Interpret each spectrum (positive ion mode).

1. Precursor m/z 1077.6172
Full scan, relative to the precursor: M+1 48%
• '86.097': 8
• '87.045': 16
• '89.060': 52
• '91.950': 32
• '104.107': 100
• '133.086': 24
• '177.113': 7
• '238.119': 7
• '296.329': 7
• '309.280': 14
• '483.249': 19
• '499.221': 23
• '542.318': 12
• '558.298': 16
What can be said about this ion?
Best ion formula, uncertain: C52H100KN2O14P2+. Another ion of the same compound would help confirm this. Retention time: 169 s. Collision energy 27.5.
Peak assignments: 86.097 C5H12N+ | 87.045 C4H7O2+ | 104.107 C5H14NO+ | 309.280 C20H37O2+

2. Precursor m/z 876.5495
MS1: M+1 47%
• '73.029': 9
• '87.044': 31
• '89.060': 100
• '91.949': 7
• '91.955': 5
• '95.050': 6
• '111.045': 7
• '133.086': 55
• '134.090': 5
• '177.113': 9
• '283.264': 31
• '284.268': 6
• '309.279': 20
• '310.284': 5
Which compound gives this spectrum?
By mass alone: 89.060 C4H9O2+, 87.044 C4H7O2+, 73.029 C3H5O2+. Commonly read as 89.060 (polyethylene glycol unit), though other structures fit. Retention time: 169 s. Collision energy 27.5.

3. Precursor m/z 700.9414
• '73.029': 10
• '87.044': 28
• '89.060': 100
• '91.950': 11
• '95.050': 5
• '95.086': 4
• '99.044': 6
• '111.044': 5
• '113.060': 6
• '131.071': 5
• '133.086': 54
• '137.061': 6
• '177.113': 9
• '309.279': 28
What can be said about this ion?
By mass alone: 89.060 C4H9O2+, 87.044 C4H7O2+, 73.029 C3H5O2+. Commonly read as 89.060 (polyethylene glycol unit), though other structures fit. The spectrum may be mixed. Retention time: 171 s. Collision energy 27.5.

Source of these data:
Sample origin: Mus musculus
MS platform: Thermo Q Exactive Orbitrap
This injection: material: blood plasma; treatment: vehicle; medium: control diet; sample source: Plasma; diet: ctrl; chromatography: Reversed phase; Thermo Acclaim C30 (150 x 2.1mm,3um)
Study: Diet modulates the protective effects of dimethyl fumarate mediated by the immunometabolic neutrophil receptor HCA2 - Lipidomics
